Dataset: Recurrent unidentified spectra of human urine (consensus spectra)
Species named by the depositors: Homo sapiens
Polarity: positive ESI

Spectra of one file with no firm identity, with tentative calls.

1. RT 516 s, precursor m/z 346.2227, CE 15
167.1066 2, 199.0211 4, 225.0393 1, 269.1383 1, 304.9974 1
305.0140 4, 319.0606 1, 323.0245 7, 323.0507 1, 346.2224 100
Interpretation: Composition C17H32NO6+; not identified further. A better scan would help confirm this.

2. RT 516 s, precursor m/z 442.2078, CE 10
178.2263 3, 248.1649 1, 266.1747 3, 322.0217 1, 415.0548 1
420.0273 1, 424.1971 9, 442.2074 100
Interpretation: Losses from the precursor: H2O to 424.1971, C6H8O6 to 266.1747.

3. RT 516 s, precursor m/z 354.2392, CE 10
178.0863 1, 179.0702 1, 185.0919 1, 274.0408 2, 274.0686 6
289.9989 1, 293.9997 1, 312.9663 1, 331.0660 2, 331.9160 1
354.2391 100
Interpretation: Ion formula probably C18H32N3O4+. A better scan would help confirm this.

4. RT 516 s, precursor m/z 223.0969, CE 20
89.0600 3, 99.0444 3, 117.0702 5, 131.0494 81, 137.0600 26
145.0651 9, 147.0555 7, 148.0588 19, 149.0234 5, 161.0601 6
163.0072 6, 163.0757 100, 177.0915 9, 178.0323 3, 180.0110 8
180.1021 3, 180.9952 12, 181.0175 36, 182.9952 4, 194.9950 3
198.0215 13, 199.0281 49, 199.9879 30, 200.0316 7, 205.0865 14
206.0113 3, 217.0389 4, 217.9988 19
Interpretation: C12H15O4+; most likely C12H14O4 as [M+H]+. No structure assigned. Estimated probability 0.84.
Candidates for C12H14O4 [M+H]+, with the chance of each: 5-(4-hydroxy-3-methoxyphenyl)pent-4-enoic acid, COc1cc(C=CCCC(=O)O)ccc1O, p=20% | none of these, p=80%

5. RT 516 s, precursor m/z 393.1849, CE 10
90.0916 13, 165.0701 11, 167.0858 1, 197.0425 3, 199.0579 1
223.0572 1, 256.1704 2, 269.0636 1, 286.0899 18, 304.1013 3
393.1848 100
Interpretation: Ranked ion formulas (unconfirmed): C20H29N2O4S+ (score 0.37, explains 69%). By mass alone: 90.0916 C4H12NO+.

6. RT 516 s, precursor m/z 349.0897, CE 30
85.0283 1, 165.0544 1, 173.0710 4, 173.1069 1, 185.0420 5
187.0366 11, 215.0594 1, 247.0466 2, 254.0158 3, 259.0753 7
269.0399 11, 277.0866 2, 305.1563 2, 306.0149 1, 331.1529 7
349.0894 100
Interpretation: C15H18NaO8+; most likely C15H18O8 as [M+Na]+. No structure assigned.

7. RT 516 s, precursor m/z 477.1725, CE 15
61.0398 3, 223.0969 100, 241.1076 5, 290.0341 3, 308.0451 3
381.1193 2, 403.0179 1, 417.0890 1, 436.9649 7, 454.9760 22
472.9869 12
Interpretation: Ranked ion formulas (unconfirmed): C19H29N2O12+ (score 0.19, explains 49%).

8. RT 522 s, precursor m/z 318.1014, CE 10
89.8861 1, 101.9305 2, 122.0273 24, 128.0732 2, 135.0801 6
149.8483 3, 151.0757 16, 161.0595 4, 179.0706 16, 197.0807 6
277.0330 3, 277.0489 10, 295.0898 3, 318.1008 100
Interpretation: Ranked ion formulas (unconfirmed): C13H20NO6S+ (score 0.08, explains 53%). By mass alone: 151.0757 C9H11O2+.

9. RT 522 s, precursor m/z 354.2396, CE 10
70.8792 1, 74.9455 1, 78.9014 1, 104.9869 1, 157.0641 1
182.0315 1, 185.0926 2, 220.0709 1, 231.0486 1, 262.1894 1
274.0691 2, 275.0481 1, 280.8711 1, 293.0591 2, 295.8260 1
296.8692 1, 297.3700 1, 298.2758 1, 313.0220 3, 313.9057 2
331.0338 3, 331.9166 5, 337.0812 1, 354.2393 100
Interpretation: Ion formula probably C18H32N3O4+. A better scan would help confirm this.

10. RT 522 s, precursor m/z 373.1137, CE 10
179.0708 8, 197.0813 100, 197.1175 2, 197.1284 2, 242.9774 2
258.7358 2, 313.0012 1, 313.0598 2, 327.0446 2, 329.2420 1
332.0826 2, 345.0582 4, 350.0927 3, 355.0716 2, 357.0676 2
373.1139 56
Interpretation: C16H21O10+; most likely C16H20O10 as [M+H]+. No structure assigned. Estimated probability 0.78.
Candidates for C16H20O10 [M+H]+, with the chance of each: COc1cc(OC2OC(C(=O)O)C(O)C(O)C2O)c(C)c(O)c1C(C)=O, p=15% | none of these, p=85%

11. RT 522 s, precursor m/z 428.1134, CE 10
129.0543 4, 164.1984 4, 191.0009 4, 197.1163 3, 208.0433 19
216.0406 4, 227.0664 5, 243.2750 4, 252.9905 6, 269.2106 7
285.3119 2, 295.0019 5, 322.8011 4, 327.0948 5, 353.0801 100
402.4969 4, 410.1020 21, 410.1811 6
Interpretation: C17H22N3O8S+; most likely C17H21N3O8S as [M+H]+. No structure assigned. A better scan would help confirm this. Estimated probability 0.90.
Candidates for C17H21N3O8S [M+H]+, with the chance of each: CC(=O)Nc1ccc(O)c(SCC(NC(=O)CCC(=O)O)C(=O)NCC(=O)O)c1 (in silico), p=16% | none of these, p=84%

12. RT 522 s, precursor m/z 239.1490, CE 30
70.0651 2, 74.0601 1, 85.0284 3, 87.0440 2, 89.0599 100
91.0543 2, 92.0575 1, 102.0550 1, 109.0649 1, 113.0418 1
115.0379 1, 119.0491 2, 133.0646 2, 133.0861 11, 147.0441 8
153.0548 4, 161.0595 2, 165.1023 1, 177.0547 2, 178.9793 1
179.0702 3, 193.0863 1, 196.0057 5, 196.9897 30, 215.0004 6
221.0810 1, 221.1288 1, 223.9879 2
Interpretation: [M+H]+ of C10H22O6; a weak lead is pentaethylene glycol, OCCOCCOCCOCCOCCO or something close to it. Class: Organooxygen compounds. Estimated probability 0.57.
Candidates for C10H22O6 [M+H]+, with the chance of each: pentaethylene glycol, OCCOCCOCCOCCOCCO, p=43% | none of these, p=57%

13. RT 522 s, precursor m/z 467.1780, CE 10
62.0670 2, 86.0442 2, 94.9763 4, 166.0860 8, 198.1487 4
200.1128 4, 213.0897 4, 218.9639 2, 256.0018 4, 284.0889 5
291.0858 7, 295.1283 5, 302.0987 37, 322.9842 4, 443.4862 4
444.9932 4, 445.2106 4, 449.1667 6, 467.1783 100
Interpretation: C20H27N4O9+; most likely C20H26N4O9 as [M+H]+. No structure assigned. A better scan would help confirm this. Estimated probability 0.90.

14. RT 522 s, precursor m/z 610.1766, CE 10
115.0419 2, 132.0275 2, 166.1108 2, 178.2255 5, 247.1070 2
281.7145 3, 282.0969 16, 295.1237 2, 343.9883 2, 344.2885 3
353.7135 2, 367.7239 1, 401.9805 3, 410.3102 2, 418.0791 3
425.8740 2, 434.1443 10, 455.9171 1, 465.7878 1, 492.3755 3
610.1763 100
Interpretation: Ion formula probably C27H32NO15+. A better scan would help confirm this.

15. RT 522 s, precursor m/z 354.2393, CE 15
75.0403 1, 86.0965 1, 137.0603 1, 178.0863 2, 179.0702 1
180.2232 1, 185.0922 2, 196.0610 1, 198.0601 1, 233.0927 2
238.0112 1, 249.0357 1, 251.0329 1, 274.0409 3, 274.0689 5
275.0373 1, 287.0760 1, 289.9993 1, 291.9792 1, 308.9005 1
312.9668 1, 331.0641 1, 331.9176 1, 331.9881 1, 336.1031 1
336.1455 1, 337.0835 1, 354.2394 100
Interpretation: Ion formula probably C18H32N3O4+. A better scan would help confirm this.

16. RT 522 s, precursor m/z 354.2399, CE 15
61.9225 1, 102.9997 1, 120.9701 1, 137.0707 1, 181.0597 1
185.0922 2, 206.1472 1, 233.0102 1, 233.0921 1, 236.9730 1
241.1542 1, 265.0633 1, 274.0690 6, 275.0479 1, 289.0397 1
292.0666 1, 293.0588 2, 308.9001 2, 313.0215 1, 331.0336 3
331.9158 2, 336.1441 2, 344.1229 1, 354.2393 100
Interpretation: Ion formula probably C18H32N3O4+. A better scan would help confirm this.

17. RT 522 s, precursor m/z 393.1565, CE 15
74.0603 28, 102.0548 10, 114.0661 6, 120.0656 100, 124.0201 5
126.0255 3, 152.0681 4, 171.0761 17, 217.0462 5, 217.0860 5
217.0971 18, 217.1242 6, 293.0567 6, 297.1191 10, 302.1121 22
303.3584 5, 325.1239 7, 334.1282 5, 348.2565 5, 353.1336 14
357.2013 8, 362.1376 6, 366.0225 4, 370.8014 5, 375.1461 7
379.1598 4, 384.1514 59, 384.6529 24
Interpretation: By mass alone: 120.0656 C4H10NO3+, 114.0661 C4H8N3O+, 102.0548 C4H8NO2+, 74.0603 C3H8NO+.

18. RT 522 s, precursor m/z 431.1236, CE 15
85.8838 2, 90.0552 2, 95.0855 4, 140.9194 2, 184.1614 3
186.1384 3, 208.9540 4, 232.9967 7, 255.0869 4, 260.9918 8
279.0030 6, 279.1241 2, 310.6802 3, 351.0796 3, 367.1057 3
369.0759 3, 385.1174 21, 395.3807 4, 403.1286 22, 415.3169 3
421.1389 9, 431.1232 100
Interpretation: Losses from the precursor: CO to 403.1286, CH2O2 to 385.1174. By mass alone: 95.0855 C7H11+, 90.0552 C3H8NO2+.

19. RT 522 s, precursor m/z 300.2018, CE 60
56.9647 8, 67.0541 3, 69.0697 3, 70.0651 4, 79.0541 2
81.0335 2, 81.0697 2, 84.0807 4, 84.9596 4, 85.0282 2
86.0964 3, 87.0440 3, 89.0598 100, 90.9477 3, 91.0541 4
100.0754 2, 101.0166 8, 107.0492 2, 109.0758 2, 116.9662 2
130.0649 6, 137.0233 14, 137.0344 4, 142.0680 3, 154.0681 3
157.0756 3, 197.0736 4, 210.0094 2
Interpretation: [M+NH4]+ of C12H26O7, probably Hexaethylene glycol, OCCOCCOCCOCCOCCOCCO. Class: Organooxygen compounds. A better scan would help confirm this. Estimated probability 0.83.
Candidates for C12H26O7 [M+NH4]+, with the chance of each: Hexaethylene glycol, OCCOCCOCCOCCOCCOCCO, p=83% | none of these, p=17%
